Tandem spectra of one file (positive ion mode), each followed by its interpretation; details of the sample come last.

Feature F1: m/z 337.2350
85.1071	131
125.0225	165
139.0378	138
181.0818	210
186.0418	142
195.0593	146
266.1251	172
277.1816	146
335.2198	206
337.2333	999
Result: Tentative composition C20H33O4+. A better scan would help confirm this. Retention time: 236 s.

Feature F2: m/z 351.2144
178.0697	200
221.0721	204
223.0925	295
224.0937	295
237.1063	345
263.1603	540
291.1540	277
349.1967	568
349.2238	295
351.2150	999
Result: Formula: undetermined. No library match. Retention time: 228 s.

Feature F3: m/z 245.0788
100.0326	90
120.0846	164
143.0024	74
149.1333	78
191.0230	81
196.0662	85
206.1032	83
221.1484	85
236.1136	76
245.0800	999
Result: Formula: undetermined. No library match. Retention time: 213 s.

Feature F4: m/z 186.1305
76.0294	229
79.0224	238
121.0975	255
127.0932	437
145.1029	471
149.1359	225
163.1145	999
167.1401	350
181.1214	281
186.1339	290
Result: Formula: undetermined. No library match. Retention time: 213 s.

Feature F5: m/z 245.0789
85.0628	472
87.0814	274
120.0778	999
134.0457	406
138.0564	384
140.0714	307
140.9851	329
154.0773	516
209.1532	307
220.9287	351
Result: Tentative composition C12H14NaO4+. A better scan would help confirm this. Retention time: 214 s.

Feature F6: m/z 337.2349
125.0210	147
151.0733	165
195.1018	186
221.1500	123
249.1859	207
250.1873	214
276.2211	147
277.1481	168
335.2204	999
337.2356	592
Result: Tentative formulas, best first: C20H33O4+ (36% of fragment height). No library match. Retention time: 204 s.

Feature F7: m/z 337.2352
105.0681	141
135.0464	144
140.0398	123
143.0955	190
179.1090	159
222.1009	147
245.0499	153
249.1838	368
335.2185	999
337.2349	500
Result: Tentative formulas, best first: C20H33O4+ (37% of fragment height). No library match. Retention time: 197 s.

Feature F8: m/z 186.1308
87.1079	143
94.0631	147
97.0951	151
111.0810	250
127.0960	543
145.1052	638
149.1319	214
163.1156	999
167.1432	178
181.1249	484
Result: Formula: undetermined. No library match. Retention time: 210 s.

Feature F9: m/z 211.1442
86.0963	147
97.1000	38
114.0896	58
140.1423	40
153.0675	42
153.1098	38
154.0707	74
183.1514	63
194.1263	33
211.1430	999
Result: [M+H]+ of C11H18N2O2; a weak lead is Cyclo(proline-leucine), CC(C)CC1NC(=O)C2CCCN2C1=O or something close to it. Retention time: 226 s.

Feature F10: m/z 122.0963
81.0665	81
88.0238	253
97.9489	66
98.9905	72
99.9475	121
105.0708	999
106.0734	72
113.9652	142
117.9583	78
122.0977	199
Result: Ion formula C8H12N+; adduct and structure open. Class: Benzene and substituted derivatives. A better scan would help confirm this. Retention time: 225 s.
Assigned peaks: 105.0708 C8H9+

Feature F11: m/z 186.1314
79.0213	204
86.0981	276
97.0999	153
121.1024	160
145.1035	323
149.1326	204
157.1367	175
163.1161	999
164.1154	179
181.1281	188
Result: By mass alone: 97.0999 C7H13+. Formula: undetermined. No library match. Retention time: 211 s.

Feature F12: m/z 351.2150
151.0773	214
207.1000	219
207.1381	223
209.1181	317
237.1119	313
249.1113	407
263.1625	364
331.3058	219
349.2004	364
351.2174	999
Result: Tentative composition C20H31O5+. Much of the strong signal is not assigned to this ion. Retention time: 229 s.

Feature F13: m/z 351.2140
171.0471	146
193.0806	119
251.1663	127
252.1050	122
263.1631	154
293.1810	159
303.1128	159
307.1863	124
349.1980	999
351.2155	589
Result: Formula: undetermined. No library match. Retention time: 196 s.

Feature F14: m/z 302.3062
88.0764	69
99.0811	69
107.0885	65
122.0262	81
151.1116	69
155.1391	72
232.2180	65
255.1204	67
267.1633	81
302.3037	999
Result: Tentative composition C18H40NO2+. Retention time: 234 s.

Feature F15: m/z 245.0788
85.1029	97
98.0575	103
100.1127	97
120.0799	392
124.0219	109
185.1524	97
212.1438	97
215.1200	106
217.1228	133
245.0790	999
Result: By mass alone: 100.1127 C6H14N+. Formula: undetermined. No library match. Retention time: 211 s.

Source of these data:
MS platform: maXis
Study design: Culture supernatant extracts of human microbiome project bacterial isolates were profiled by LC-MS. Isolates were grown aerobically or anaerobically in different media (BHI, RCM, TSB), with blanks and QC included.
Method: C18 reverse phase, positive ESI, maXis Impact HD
Run type: blank
Study: HMP cultures full set
Keywords: bacteria, cultures, gut
Accession: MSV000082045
